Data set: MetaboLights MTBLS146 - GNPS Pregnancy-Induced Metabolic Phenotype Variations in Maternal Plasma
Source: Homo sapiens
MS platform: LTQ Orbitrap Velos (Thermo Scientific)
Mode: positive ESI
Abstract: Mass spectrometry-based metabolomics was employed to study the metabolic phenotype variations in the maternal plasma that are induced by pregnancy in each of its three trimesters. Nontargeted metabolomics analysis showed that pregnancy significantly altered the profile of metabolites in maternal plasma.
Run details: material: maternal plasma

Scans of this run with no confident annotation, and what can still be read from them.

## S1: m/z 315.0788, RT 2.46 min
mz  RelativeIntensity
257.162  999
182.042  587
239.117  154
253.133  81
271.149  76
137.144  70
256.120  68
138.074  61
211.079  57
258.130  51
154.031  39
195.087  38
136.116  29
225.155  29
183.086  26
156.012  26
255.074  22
Tentative composition C10H16N2NaO8+. A better scan would help confirm this. Some main peaks are unassigned, so the spectrum may be mixed.

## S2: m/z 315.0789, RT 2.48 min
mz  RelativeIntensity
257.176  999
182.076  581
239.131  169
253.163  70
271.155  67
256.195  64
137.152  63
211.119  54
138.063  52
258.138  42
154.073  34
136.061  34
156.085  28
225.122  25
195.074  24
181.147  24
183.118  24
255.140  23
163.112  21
Tentative composition C10H16N2NaO8+. A better scan would help confirm this. Some main peaks are unassigned, so the spectrum may be mixed.

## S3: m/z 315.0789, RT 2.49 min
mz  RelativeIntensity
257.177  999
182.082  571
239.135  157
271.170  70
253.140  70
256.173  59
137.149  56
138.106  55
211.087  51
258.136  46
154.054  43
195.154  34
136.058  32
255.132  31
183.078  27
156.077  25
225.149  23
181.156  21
Tentative composition C10H16N2NaO8+. A better scan would help confirm this. Some main peaks are unassigned, so the spectrum may be mixed.

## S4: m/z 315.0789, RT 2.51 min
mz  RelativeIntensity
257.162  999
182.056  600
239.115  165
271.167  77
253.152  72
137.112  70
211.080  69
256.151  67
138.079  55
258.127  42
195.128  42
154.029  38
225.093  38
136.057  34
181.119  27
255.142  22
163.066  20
Tentative composition C10H16N2NaO8+. A better scan would help confirm this. Some main peaks are unassigned, so the spectrum may be mixed.

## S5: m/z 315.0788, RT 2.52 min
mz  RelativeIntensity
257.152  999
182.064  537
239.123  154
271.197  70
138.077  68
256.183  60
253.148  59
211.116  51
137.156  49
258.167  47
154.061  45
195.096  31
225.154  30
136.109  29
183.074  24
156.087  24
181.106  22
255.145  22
Tentative composition C10H16N2NaO8+. A better scan would help confirm this. Some main peaks are unassigned, so the spectrum may be mixed.

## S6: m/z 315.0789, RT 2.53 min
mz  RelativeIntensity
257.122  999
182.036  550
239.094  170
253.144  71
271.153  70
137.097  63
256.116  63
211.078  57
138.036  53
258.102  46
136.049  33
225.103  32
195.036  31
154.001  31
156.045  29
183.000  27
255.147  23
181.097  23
Tentative composition C10H16N2NaO8+. A better scan would help confirm this. Some main peaks are unassigned, so the spectrum may be mixed.

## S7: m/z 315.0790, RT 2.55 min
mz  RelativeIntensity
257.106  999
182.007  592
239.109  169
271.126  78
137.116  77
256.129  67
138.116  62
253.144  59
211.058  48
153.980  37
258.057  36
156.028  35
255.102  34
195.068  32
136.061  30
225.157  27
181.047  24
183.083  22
Tentative composition C10H16N2NaO8+. A better scan would help confirm this. Some main peaks are unassigned, so the spectrum may be mixed.

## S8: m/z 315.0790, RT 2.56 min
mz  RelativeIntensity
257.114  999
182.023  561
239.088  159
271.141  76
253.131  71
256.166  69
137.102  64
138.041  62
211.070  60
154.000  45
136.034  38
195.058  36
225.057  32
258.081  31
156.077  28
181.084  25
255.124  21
Tentative composition C10H16N2NaO8+. A better scan would help confirm this. Some main peaks are unassigned, so the spectrum may be mixed.

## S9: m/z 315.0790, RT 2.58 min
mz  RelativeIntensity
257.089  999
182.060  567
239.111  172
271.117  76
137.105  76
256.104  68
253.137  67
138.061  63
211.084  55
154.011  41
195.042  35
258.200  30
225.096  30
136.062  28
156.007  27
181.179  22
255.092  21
[M+Na]+ of C10H16N2O8, probably EDTA, O=C(O)CN(CCN(CC(=O)O)CC(=O)O)CC(=O)O. A better scan would help confirm this.
Fragment ions: 154.011: C4H5NNaO4+; 137.105: C6H14N2Na+
Structure candidates for C10H16N2O8 [M+Na]+, most likely first: EDTA, O=C(O)CN(CCN(CC(=O)O)CC(=O)O)CC(=O)O, p=0.81; not listed, p=0.19

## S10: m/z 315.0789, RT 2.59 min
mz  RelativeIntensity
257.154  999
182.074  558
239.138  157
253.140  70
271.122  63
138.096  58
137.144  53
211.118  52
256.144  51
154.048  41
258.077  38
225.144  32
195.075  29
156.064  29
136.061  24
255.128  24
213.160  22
Tentative composition C10H16N2NaO8+. A better scan would help confirm this. Some main peaks are unassigned, so the spectrum may be mixed.

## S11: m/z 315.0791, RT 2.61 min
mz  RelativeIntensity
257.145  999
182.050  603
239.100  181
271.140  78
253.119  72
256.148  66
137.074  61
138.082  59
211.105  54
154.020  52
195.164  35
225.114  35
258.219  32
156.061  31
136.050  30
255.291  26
Tentative composition C10H16N2NaO8+. A better scan would help confirm this. Some main peaks are unassigned, so the spectrum may be mixed.

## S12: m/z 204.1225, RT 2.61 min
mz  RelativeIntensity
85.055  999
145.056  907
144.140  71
Composition C9H18NO4+; not identified further. A better scan would help confirm this. Some main peaks are unassigned, so the spectrum may be mixed.

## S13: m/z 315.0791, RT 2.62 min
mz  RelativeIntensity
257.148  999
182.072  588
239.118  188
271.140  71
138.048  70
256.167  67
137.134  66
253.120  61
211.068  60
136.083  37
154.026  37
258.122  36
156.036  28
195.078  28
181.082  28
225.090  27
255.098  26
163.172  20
Tentative composition C10H16N2NaO8+. A better scan would help confirm this. Some main peaks are unassigned, so the spectrum may be mixed.

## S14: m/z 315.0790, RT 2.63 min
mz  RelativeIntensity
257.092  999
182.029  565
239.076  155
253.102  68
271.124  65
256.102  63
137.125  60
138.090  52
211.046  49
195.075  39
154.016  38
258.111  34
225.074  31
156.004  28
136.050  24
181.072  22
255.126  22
Tentative composition C10H16N2NaO8+. A better scan would help confirm this. Some main peaks are unassigned, so the spectrum may be mixed.

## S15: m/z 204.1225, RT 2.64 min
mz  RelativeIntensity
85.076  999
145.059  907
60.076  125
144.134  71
Tentative composition C9H18NO4+. A better scan would help confirm this. Some main peaks are unassigned, so the spectrum may be mixed.

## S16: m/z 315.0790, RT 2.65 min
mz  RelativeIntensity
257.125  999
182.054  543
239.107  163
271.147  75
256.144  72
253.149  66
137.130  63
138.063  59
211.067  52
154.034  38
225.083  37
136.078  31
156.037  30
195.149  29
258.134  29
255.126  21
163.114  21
Tentative composition C10H16N2NaO8+. A better scan would help confirm this. Some main peaks are unassigned, so the spectrum may be mixed.

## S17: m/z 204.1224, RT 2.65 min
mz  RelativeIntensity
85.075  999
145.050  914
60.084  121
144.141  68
Tentative composition C9H18NO4+. A better scan would help confirm this.

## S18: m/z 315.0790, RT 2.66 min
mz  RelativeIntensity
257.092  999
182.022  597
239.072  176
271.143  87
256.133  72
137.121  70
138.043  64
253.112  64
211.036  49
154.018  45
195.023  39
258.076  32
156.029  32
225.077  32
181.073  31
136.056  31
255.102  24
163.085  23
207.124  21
Composition C10H16N2NaO8+; not identified further. A better scan would help confirm this. Some main peaks are unassigned, so the spectrum may be mixed.

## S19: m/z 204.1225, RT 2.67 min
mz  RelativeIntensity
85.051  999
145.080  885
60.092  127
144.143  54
Tentative composition C9H18NO4+. A better scan would help confirm this. Some main peaks are unassigned, so the spectrum may be mixed.
